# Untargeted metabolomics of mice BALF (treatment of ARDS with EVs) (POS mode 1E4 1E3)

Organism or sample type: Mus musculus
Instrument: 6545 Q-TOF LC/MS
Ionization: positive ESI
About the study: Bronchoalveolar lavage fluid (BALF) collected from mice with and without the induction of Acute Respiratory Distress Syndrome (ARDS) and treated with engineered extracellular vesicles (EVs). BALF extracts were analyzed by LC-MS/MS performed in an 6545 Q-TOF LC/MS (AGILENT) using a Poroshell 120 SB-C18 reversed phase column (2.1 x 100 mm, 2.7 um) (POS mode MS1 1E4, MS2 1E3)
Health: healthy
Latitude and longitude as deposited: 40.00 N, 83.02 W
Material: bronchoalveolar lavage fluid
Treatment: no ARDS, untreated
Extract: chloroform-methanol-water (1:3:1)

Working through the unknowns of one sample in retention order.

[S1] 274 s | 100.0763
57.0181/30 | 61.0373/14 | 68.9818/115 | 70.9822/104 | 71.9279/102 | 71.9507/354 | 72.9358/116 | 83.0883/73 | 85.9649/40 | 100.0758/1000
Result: Best ion formula, uncertain: C5H10NO+. This scan alone may not settle the call.

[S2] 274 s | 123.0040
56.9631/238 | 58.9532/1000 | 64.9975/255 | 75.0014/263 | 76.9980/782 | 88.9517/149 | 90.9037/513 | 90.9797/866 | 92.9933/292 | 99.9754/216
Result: Likely inorganic or metal-containing ion. This scan alone may not settle the call. Confidence 0.78.

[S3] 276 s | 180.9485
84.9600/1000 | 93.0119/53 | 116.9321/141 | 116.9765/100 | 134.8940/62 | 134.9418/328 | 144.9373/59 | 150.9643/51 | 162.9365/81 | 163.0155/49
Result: Likely inorganic or metal-containing ion. Confidence 0.80.

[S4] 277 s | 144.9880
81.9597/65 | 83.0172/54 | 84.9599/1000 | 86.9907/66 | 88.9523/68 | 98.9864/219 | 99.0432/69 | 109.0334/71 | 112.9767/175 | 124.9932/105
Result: Likely inorganic or metal-containing ion. Confidence 0.80.

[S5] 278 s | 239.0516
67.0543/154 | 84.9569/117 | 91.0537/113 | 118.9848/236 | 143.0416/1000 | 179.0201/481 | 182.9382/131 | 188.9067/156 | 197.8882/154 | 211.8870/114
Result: No formula scored well. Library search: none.

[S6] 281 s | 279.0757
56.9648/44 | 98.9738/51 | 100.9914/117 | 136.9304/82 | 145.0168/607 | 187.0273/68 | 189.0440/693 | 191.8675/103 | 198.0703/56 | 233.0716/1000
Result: Likely metal adduct ion. Confidence 0.82.

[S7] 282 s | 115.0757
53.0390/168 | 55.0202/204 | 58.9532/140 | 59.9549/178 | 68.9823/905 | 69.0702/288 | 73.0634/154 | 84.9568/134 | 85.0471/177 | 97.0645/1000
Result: Ion C6H11O2+, likely [M+H]+ of C6H10O2; structure open. Some main peaks are unassigned, so the spectrum may be mixed.

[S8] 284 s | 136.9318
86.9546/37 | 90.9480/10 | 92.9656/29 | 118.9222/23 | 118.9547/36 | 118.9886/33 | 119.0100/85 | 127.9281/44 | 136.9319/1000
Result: Likely inorganic or metal-containing ion. Confidence 0.80.

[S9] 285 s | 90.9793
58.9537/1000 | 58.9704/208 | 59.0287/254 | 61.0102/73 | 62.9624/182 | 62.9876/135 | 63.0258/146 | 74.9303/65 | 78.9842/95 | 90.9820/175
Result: Likely inorganic or metal-containing ion. Confidence 0.80.

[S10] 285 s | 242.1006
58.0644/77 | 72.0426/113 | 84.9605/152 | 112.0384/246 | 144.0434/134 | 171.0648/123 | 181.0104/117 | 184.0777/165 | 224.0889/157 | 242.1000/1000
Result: Best ion formula, uncertain: C9H17NNaO5+. This scan alone may not settle the call.

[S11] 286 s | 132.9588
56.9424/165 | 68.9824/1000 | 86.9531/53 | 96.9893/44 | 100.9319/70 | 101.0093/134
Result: Likely inorganic or metal-containing ion. Confidence 0.80.

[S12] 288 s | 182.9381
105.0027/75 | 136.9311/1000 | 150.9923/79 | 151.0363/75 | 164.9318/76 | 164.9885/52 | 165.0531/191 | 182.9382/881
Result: Best ion formula, uncertain: C5H2ClNaO2P+. This scan alone may not settle the call. Confidence 0.71.

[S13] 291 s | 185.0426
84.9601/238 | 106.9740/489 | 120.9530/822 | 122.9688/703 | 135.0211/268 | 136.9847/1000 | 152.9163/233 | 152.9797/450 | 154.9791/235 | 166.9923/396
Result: Best ion formula, uncertain: C6H10NaO5+. Some main peaks are unassigned, so the spectrum may be mixed.

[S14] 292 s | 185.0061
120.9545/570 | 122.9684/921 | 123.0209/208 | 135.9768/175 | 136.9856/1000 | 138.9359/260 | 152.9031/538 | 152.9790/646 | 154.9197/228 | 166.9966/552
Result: Likely inorganic or metal-containing ion. Confidence 0.80.

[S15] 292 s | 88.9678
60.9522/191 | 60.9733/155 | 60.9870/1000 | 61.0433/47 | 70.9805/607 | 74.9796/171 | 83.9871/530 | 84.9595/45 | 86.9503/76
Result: Likely inorganic or metal-containing ion. Confidence 0.80.

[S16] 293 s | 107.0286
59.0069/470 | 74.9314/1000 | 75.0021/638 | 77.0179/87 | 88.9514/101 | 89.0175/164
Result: Neutral losses: H2O to 89.0175, CH4O to 75.0021. No formula scored well. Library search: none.

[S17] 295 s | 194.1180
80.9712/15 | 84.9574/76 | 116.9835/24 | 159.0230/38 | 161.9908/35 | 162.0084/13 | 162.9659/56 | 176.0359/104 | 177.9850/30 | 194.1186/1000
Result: Ion formula C11H16NO2+; adduct and structure open. This scan alone may not settle the call.

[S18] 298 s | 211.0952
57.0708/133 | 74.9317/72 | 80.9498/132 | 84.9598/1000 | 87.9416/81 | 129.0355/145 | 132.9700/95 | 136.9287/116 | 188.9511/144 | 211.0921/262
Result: Best ion formula, uncertain: C9H16NaO4+. Another ion of the same compound would help confirm this. Some main peaks are unassigned, so the spectrum may be mixed.

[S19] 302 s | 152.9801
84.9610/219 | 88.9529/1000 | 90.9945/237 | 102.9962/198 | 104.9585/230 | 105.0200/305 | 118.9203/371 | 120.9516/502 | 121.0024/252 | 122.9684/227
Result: Likely inorganic or metal-containing ion. Confidence 0.80.

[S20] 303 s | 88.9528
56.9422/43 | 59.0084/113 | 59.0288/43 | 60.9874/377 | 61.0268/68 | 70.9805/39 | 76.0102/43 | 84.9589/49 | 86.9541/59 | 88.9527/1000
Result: Likely inorganic or metal-containing ion. Confidence 0.80.

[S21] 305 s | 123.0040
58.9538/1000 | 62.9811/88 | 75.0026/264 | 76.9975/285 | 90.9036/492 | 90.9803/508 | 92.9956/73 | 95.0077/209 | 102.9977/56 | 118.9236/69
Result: Neutral losses: CO to 95.0077, CH2O2 to 76.9975. No formula scored well. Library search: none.

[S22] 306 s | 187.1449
55.0545/201 (C4H7+) | 74.0606/1000 (C3H8NO+) | 96.0819/339 | 97.0772/159 | 97.0874/235 | 112.1002/890 | 114.0914/645 (C6H12NO+ (C3H7NO lost)) | 136.9300/339 | 154.1211/183 | 187.1445/402 (C9H19N2O2+ (precursor))
Result: Ion C9H19N2O2+, likely [M+H]+ of C9H18N2O2; structure open. Confidence 0.88.
Possible structures for C9H18N2O2 [M+H]+ (probability): CC1(C)CC(=NO)CC(C)(C)N1O 0.25; 5-ethyl-3-hydroxy-2,2,4,4-tetramethyl-1-oxidoimidazol-1-ium, CCC1=[N+]([O-])C(C)(C)N(O)C1(C)C 0.11; 3-hydroxy-2,2,4,4,6-pentamethyl-1-oxido-5H-pyrimidin-1-ium, CC1=[N+]([O-])C(C)(C)N(O)C(C)(C)C1 0.07; CC1=[N+]([O-])C(C)C(C)N(O)C1(C)C 0.05; other 0.52

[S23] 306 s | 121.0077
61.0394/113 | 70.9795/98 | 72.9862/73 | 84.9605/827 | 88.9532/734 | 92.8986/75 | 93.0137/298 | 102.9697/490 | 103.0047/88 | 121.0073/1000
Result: Likely inorganic or metal-containing ion. Confidence 0.80.

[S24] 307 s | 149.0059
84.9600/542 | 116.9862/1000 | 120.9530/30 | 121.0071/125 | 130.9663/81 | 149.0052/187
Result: Likely inorganic or metal-containing ion. Confidence 0.80.

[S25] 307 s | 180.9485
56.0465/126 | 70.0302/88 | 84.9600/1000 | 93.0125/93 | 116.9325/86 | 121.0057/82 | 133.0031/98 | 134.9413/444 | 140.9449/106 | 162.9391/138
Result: Likely inorganic or metal-containing ion. Confidence 0.80.

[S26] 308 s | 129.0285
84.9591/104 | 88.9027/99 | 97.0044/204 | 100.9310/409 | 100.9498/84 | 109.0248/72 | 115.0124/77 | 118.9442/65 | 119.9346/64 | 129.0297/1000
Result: Likely inorganic or metal-containing ion. This scan alone may not settle the call. Confidence 0.72.

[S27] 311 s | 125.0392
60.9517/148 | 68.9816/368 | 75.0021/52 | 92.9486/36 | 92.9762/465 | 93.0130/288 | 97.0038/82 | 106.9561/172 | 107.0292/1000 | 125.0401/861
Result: Reads as aluminium adduct ion (AlC2H10O4+). Confidence 0.79.

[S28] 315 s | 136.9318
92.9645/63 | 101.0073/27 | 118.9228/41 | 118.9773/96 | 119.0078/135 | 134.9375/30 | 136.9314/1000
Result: Likely inorganic or metal-containing ion. Confidence 0.80.

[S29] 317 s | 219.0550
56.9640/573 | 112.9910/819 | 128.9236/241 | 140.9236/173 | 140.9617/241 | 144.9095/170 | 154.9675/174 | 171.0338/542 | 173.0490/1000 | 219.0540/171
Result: Reads as calcium adduct ion (CaC7H15O5+). Confidence 0.93.

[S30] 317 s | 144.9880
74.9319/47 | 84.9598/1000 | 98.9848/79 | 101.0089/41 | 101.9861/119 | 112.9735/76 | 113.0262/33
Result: Likely inorganic or metal-containing ion. Confidence 0.80.

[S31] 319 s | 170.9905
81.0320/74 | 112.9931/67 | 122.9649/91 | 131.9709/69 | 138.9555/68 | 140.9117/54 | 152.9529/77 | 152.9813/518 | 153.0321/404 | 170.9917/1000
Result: Likely inorganic or metal-containing ion. Confidence 0.65.

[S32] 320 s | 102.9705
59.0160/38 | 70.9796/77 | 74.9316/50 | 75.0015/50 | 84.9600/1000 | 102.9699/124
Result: Likely inorganic or metal-containing ion. Confidence 0.80.

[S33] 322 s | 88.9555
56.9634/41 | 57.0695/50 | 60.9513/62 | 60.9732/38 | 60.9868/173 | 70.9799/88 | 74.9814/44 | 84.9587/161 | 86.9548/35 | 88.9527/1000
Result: Likely inorganic or metal-containing ion. Confidence 0.80.

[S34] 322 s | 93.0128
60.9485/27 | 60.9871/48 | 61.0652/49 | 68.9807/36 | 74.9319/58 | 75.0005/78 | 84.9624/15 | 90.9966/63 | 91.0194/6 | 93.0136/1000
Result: Neutral losses: CH4O to 60.9871. No formula scored well. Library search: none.
